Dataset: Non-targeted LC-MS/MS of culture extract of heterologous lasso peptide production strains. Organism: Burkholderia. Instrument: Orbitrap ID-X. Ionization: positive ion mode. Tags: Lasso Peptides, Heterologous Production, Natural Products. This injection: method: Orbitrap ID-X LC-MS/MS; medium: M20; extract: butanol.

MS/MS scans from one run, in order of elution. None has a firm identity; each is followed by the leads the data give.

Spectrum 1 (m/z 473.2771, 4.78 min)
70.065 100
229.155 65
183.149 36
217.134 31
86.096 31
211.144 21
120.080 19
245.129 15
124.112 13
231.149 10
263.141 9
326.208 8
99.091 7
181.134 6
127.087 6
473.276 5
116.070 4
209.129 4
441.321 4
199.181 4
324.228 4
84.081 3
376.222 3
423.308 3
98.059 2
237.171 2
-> Ion C25H37N4O5+, likely [M+H]+ of C25H36N4O5; structure open. Likely class: Polypeptides. (p = 0.90).
Candidates for C25H36N4O5 [M+H]+, with the chance of each: CCC(C)C(NC(=O)C1CCCN1C(=O)C(Cc1ccccc1)NC(=O)C1CCCN1)C(=O)O (in silico) 0.16; CC(C)CC(NC(=O)C1CCCN1C(=O)C(Cc1ccccc1)NC(=O)C1CCCN1)C(=O)O (in silico) 0.05; other 0.79
Fragment ions: 473.276: C25H37N4O5+ precursor; 326.208: C16H28N3O4+; 245.129: C14H17N2O2+; 231.149: C14H19N2O+; 229.155: C11H21N2O3+; 217.134: C13H17N2O+; 211.144: C11H19N2O2+; 209.129: C11H17N2O2+; 199.181: C11H23N2O+; 183.149: C10H19N2O+; 181.134: C10H17N2O+; 127.087: C6H11N2O+; 124.112: C8H14N+; 120.080: C8H10N+; 116.070: C5H10NO2+; 99.091: C5H11N2+; 86.096: C5H12N+; 70.065: C4H8N+

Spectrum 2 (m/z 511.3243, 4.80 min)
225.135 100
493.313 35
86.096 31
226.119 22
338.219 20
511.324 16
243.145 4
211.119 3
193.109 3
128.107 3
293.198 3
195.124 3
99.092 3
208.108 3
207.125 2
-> Tentative composition C24H43N6O6+. Likely class: Carboxylic acids and derivatives. (p = 0.84).
Fragment ions: 511.324: C24H43N6O6+ precursor; 493.313: C24H41N6O5+; 338.219: C16H28N5O3+; 243.145: C10H19N4O3+; 226.119: C10H16N3O3+; 225.135: C10H17N4O2+; 86.096: C5H12N+

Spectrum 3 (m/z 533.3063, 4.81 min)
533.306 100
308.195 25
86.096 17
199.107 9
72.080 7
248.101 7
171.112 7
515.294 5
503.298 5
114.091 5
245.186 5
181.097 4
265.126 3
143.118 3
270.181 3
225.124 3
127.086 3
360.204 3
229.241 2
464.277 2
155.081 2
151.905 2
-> Precursor loses H2O to 515.294. By mass alone: 143.118 C7H15N2O+, 86.096 C5H12N+, 72.080 C4H10N+. Tentative formulas, best first: C24H42N6NaO6+ (95% of fragment height). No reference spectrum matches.

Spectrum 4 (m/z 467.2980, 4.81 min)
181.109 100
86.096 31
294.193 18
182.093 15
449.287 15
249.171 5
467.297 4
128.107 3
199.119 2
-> Tentative composition C22H39N6O5+. (p = 0.50).
Fragment ions: 467.297: C22H39N6O5+ precursor; 449.287: C22H37N6O4+; 294.193: C14H24N5O2+; 249.171: C13H21N4O+; 182.093: C8H12N3O2+; 181.109: C8H13N4O+; 86.096: C5H12N+

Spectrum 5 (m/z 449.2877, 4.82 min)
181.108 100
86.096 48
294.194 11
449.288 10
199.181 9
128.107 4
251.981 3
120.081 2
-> Tentative composition C20H38N6NaO4+. This ion alone may not settle the call. (p = 0.57).
Fragment ions: 449.288: C20H38N6NaO4+ precursor; 199.181: C11H23N2O+; 181.108: C8H13N4O+; 128.107: C7H14NO+; 86.096: C5H12N+

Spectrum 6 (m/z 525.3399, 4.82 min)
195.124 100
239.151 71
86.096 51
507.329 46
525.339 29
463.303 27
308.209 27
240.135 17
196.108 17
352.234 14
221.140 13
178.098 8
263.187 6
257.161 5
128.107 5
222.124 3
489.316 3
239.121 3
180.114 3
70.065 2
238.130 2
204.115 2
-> Tentative composition C25H45N6O6+. (p = 0.65).
Fragment ions: 525.339: C25H45N6O6+ precursor; 507.329: C25H43N6O5+; 463.303: C23H39N6O4+; 352.234: C17H30N5O3+; 308.209: C15H26N5O2+; 263.187: C14H23N4O+; 257.161: C11H21N4O3+; 240.135: C11H18N3O3+; 239.151: C11H19N4O2+; 196.108: C9H14N3O2+; 195.124: C9H15N4O+; 178.098: C9H12N3O+; 128.107: C7H14NO+; 86.096: C5H12N+

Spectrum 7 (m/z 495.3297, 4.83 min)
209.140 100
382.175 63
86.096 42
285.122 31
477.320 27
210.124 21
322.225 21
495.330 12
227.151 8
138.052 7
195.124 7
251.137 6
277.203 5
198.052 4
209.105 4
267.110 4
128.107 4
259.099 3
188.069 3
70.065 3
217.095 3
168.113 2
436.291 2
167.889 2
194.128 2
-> Tentative composition C24H43N6O5+. (p = 0.76).
Fragment ions: 495.330: C24H43N6O5+ precursor; 477.320: C24H41N6O4+; 277.203: C15H25N4O+; 227.151: C10H19N4O2+; 210.124: C10H16N3O2+; 209.140: C10H17N4O+; 195.124: C9H15N4O+; 86.096: C5H12N+

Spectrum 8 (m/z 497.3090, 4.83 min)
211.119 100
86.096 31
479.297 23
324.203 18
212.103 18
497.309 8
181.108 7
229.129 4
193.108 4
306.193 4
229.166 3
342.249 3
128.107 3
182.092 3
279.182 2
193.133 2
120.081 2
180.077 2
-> Tentative composition C23H41N6O6+. (p = 0.75).
Fragment ions: 497.309: C23H41N6O6+ precursor; 479.297: C23H39N6O5+; 324.203: C15H26N5O3+; 229.129: C9H17N4O3+; 212.103: C9H14N3O3+; 211.119: C9H15N4O2+; 193.108: C9H13N4O+; 181.108: C8H13N4O+; 86.096: C5H12N+

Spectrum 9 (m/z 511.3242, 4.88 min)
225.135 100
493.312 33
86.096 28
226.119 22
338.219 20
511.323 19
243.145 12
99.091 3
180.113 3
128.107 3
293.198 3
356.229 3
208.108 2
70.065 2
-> Tentative composition C24H43N6O6+. Likely class: Carboxylic acids and derivatives. (p = 0.84).
Fragment ions: 511.323: C24H43N6O6+ precursor; 493.312: C24H41N6O5+; 338.219: C16H28N5O3+; 243.145: C10H19N4O3+; 226.119: C10H16N3O3+; 225.135: C10H17N4O2+; 86.096: C5H12N+

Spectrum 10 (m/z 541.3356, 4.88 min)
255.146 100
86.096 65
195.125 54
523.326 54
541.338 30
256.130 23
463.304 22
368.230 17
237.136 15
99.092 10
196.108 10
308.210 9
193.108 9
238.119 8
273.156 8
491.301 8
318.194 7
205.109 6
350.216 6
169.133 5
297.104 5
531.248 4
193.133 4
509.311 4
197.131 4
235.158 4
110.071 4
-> Tentative composition C25H45N6O7+. This ion alone may not settle the call. (p = 0.76).
Fragment ions: 541.338: C25H45N6O7+ precursor; 523.326: C25H43N6O6+; 368.230: C17H30N5O4+; 318.194: C16H24N5O2+; 273.156: C11H21N4O4+; 255.146: C11H19N4O3+; 238.119: C11H16N3O3+; 237.136: C11H17N4O2+; 205.109: C10H13N4O+; 196.108: C9H14N3O2+; 195.125: C9H15N4O+; 193.133: C11H17N2O+; 193.108: C9H13N4O+; 169.133: C9H17N2O+; 99.092: C5H11N2+; 86.096: C5H12N+

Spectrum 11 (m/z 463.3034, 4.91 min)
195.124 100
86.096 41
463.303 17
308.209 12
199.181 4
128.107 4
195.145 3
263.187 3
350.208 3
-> Tentative composition C23H39N6O4+. (p = 0.61).
Fragment ions: 463.303: C23H39N6O4+ precursor; 308.209: C15H26N5O2+; 199.181: C11H23N2O+; 195.124: C9H15N4O+; 128.107: C7H14NO+; 86.096: C5H12N+

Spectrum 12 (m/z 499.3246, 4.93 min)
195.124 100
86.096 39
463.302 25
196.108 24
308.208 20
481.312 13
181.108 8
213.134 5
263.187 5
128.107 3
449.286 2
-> Precursor loses H2O to 481.312, 2 H2O to 463.302. By mass alone: 86.096 C5H12N+. No formula scored well. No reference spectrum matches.

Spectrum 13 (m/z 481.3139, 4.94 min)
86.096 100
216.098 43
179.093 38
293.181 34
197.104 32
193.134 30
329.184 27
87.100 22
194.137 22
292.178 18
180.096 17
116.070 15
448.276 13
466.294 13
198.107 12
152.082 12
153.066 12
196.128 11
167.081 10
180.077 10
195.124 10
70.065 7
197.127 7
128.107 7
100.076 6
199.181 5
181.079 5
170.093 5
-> Ion C23H41N6O5+, likely [M+H]+ of C23H40N6O5; structure open. This ion alone may not settle the call. (p = 0.87).
Fragment ions: 293.181: C11H25N4O5+; 216.098: C8H14N3O4+; 199.181: C11H23N2O+; 197.104: C8H13N4O2+; 195.124: C9H15N4O+; 193.134: C11H17N2O+; 180.077: C8H10N3O2+; 179.093: C8H11N4O+; 170.093: C7H12N3O2+; 167.081: C8H11N2O2+; 153.066: C7H9N2O2+; 152.082: C7H10N3O+; 128.107: C7H14NO+; 116.070: C5H10NO2+; 100.076: C5H10NO+; 86.096: C5H12N+; 70.065: C4H8N+

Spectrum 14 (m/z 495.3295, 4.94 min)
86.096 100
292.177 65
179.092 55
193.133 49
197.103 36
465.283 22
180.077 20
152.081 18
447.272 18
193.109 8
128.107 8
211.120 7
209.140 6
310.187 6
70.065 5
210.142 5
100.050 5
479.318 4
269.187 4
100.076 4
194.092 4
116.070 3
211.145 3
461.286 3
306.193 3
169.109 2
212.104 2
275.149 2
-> Tentative composition C24H43N6O5+. This scan alone may not settle the call. (p = 0.74).
Fragment ions: 465.283: C22H37N6O5+; 447.272: C22H35N6O4+; 310.187: C14H24N5O3+; 292.177: C14H22N5O2+; 211.120: C9H15N4O2+; 209.140: C10H17N4O+; 197.103: C8H13N4O2+; 193.133: C11H17N2O+; 193.109: C9H13N4O+; 180.077: C8H10N3O2+; 179.092: C8H11N4O+; 152.081: C7H10N3O+; 128.107: C7H14NO+; 100.050: C3H6N3O+; 86.096: C5H12N+; 70.065: C4H8N+

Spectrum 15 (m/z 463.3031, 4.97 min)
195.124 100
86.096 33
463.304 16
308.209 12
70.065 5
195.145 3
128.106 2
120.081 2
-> Tentative composition C23H39N6O4+. (p = 0.61).
Fragment ions: 463.304: C23H39N6O4+ precursor; 308.209: C15H26N5O2+; 195.124: C9H15N4O+; 86.096: C5H12N+; 70.065: C4H8N+

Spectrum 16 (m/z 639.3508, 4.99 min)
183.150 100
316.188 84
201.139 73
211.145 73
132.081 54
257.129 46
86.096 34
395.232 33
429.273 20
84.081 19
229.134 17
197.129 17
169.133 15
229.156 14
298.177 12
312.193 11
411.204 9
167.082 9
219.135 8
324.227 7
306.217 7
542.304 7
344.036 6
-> Ion C33H47N6O7+, likely [M+H]+ of C33H46N6O7; structure open. This scan alone may not settle the call. (p = 0.83).
Fragment ions: 411.204: C22H27N4O4+; 324.227: C17H30N3O3+; 306.217: C17H28N3O2+; 298.177: C14H24N3O4+; 257.129: C15H17N2O2+; 229.156: C14H19N3+•; 229.134: C14H17N2O+; 219.135: C10H15N6+; 211.145: C11H19N2O2+; 201.139: C13H17N2+; 197.129: C10H17N2O2+; 183.150: C10H19N2O+; 169.133: C9H17N2O+; 167.082: C8H11N2O2+; 132.081: C9H10N+; 86.096: C5H12N+; 84.081: C5H10N+

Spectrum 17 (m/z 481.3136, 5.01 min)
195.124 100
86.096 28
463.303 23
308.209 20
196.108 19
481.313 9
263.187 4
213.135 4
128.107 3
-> Ion C23H41N6O5+, likely [M+H]+ of C23H40N6O5; structure open. This ion alone may not settle the call. (p = 0.87).
Fragment ions: 481.313: C23H41N6O5+ precursor; 463.303: C23H39N6O4+; 308.209: C15H26N5O2+; 196.108: C9H14N3O2+; 195.124: C9H15N4O+; 86.096: C5H12N+

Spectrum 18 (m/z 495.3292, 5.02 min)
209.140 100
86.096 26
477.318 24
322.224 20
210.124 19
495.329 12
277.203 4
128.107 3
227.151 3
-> Tentative composition C24H43N6O5+. Likely class: Carboxylic acids and derivatives. (p = 0.76).
Fragment ions: 495.329: C24H43N6O5+ precursor; 477.318: C24H41N6O4+; 322.224: C16H28N5O2+; 277.203: C15H25N4O+; 210.124: C10H16N3O2+; 209.140: C10H17N4O+; 86.096: C5H12N+

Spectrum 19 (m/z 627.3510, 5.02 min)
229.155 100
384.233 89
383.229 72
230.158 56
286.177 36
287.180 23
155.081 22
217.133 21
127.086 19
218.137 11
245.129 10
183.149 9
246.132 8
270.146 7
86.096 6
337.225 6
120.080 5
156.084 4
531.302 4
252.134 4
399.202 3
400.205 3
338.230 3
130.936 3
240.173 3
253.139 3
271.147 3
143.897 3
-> [M+H]+ of C32H46N6O7; a weak lead is Isoleucine, L-prolyl-phenylalanyl-prolylglycyl-prolyl-, CCC(C)C(NC(=O)C1CCCN1C(=O)CNC(=O)C1CCCN1C(=O)C(Cc1ccccc1)NC(=O)C1CCCN1)C(=O)O or something close to it. Likely class: Polypeptides. (p = 0.66).
Candidates for C32H46N6O7 [M+H]+, with the chance of each: Isoleucine, L-prolyl-phenylalanyl-prolylglycyl-prolyl-, CCC(C)C(NC(=O)C1CCCN1C(=O)CNC(=O)C1CCCN1C(=O)C(Cc1ccccc1)NC(=O)C1CCCN1)C(=O)O 0.66; other 0.34
Fragment ions: 384.233: C27H30NO+; 383.229: C18H31N4O5+; 287.180: C22H23+; 286.177: C13H24N3O4+; 245.129: C14H17N2O2+; 229.155: C11H21N2O3+; 217.133: C13H17N2O+; 183.149: C10H19N2O+; 155.081: C7H11N2O2+; 127.086: C6H11N2O+; 120.080: C8H10N+; 86.096: C5H12N+
